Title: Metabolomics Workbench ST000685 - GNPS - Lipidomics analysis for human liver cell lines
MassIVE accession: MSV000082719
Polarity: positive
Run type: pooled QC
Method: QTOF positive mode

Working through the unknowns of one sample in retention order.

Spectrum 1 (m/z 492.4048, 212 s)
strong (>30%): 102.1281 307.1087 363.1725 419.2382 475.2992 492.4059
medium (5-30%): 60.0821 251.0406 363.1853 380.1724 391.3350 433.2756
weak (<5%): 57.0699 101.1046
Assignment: Tentative composition C30H54NO4+. This spectrum alone may not be enough to confirm it.

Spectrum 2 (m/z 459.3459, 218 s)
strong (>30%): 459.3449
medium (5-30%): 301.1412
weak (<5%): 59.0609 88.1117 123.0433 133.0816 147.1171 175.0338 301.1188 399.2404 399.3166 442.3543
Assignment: Low-mass fragments fit 147.1171 C11H15+, 88.1117 C5H14N+, 59.0609 C2H7N2+.

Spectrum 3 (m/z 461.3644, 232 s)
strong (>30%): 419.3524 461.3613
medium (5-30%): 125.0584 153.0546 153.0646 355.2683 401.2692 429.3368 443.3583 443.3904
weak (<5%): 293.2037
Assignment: Mass differences fit CH4O to 429.3368, C2H2O to 419.3524. Tentative composition C29H49O4+. This spectrum alone may not be enough to confirm it.

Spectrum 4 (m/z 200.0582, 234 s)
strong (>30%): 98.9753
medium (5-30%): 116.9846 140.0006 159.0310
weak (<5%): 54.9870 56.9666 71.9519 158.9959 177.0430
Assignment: Probably not a sample metabolite as such: calcium adduct ion, CaC7H14NO3+.

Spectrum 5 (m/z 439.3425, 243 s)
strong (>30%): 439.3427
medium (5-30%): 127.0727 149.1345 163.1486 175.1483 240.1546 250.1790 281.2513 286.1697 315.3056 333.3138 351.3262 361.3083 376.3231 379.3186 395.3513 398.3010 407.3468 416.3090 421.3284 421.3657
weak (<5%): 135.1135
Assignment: Mass differences fit H2O to 421.3284, CO2 to 395.3513, C2H4O2 to 379.3186. Peaks explained: 395.3513 C25H47O3+, 379.3186 C24H43O3+, 351.3262 C23H43O2+, 333.3138 C23H41O+. Tentative composition C26H47O5+.

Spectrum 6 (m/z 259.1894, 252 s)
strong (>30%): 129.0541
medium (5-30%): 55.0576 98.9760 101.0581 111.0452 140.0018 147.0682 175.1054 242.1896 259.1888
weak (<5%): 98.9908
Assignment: C14H27O4+; most likely C14H26O4 as [M+H]+. No structure assigned.

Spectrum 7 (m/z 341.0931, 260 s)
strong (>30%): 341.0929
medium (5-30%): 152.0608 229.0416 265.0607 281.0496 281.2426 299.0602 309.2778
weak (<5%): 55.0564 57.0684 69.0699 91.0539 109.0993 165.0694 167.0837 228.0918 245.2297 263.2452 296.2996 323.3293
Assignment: Low-mass fragments fit 91.0539 C7H7+, 69.0699 C5H9+.

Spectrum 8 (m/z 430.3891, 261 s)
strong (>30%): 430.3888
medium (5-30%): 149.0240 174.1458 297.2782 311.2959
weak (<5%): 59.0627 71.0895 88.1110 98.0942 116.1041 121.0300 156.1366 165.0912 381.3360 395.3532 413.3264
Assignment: Ion formula C25H52NO4+; adduct and structure open. A better scan would help confirm this.

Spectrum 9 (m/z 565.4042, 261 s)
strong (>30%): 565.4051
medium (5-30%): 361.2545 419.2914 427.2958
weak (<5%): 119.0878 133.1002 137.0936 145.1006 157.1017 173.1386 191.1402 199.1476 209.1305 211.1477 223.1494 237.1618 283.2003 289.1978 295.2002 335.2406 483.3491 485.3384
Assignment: C40H53O2+; most likely C40H52O2 as [M+H]+. No structure assigned. Class: Prenol lipids.
Chance of each structure for C40H52O2 [M+H]+: Alloxanthin, CC(C#CC1=C(C)CC(O)CC1(C)C)=CC=CC(C)=CC=CC=C(C)C=CC=C(C)C#CC1=C(C)CC(O)CC1(C)C, p=0.20; Canthaxanthin (Euglenanone), CC(C=CC=C(C)C=CC1=C(C)C(=O)CCC1(C)C)=CC=CC=C(C)C=CC=C(C)C=CC1=C(C)C(=O)CCC1(C)C, p=0.12; CC(C=CC=C(C)C=CC1=C(C)C(=O)CCC1(C)C)=CC=CC=C(C)C=CC=C(C)C=CC1=C(C)CCC(=O)C1(C)C, p=0.04; other, p=0.64

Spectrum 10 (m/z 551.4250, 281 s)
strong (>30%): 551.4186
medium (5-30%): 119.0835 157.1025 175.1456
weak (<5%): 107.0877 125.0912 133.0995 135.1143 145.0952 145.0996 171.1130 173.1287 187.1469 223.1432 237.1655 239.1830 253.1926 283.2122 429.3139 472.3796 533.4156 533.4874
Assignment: Unknown.

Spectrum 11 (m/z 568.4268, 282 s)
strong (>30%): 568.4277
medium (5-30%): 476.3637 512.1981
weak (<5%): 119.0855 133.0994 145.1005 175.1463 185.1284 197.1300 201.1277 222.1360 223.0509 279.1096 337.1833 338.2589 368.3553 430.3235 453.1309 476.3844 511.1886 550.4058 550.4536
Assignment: Low-mass fragments fit 145.1005 C11H13+, 119.0855 C9H11+.

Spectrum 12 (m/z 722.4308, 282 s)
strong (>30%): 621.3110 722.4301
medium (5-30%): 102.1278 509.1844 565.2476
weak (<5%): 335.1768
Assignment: Low-mass fragments fit 102.1278 C6H16N+. Ranked ion formulas (unconfirmed): C35H64NO14+, score 0.15.

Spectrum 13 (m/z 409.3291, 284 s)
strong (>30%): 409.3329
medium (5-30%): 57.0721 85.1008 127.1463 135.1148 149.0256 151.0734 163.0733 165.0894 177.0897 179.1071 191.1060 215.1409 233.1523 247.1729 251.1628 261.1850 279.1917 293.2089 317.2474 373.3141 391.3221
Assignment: Low-mass fragments fit 85.1008 C6H13+.

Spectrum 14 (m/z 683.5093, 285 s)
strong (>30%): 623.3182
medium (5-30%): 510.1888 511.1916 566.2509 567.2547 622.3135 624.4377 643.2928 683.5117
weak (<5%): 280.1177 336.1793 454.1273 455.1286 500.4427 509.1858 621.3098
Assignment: Tentative composition C36H73N2NaO6P+. Some main peaks are unassigned, so the spectrum may be mixed.

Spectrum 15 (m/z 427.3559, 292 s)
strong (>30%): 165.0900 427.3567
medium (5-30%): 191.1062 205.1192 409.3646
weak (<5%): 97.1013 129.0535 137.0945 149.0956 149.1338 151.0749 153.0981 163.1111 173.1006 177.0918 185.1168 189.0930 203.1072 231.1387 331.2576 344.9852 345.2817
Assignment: Main product ions: 191.1062 C12H15O2+, 165.0900 C10H13O2+. C29H47O2+; most likely C29H46O2 as [M+H]+. No structure assigned. Class: Prenol lipids.
Chance of each structure for C29H46O2 [M+H]+: CC(C)=CCCC(C)=CCCC(C)CCCC1(C)CCc2c(C)c(O)c(C)c(C)c2O1, p=0.34; Cc1c(C)c2c(c(C)c1O)CCC(C)(CCCC(C)CC=CC(C)C=CCC(C)C)O2, p=0.13; C=CC(C(C)CCC=C(C)CCCC(C)C)C1(C)CCc2c(C)c(O)c(C)c(C)c2O1, p=0.12; other, p=0.41

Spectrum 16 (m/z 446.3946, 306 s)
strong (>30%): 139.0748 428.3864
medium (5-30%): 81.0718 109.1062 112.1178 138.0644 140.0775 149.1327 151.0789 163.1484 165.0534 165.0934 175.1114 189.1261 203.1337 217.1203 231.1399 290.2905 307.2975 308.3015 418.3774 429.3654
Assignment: Mass differences fit NH3 to 429.3654. Low-mass fragments fit 163.1484 C12H19+, 149.1327 C11H17+. Ranked ion formulas (unconfirmed): C24H52N3O4+, score 0.15.

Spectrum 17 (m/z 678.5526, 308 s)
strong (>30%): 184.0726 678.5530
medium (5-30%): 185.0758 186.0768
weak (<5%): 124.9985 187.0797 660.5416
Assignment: Ranked ion formulas (unconfirmed): C36H77N3O6P+, score 0.29.

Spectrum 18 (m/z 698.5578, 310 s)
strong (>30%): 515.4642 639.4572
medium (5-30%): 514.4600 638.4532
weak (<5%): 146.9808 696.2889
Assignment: Tentative composition C39H77N3O5P+. This ion alone may not settle the call.

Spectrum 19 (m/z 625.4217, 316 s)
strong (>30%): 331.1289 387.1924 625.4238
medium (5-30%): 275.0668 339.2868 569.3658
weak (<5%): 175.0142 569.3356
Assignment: Ranked ion formulas (unconfirmed): C37H57N2O6+, score 0.08.

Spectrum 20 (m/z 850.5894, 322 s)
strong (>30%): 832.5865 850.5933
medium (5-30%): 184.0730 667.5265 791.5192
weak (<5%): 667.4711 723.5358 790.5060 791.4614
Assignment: Probably PC 40:6;O, C48H84NO9P, as [M+H]+.

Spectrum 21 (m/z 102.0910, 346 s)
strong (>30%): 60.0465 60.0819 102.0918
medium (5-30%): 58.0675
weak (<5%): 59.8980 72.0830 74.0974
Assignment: Tentative composition C5H12NO+.

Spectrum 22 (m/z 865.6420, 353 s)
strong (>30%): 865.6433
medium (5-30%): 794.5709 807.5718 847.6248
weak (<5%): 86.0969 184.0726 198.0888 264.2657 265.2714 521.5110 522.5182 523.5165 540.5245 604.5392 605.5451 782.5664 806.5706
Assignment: Mass differences fit H2O to 847.6248. Low-mass fragments fit 86.0969 C5H12N+.
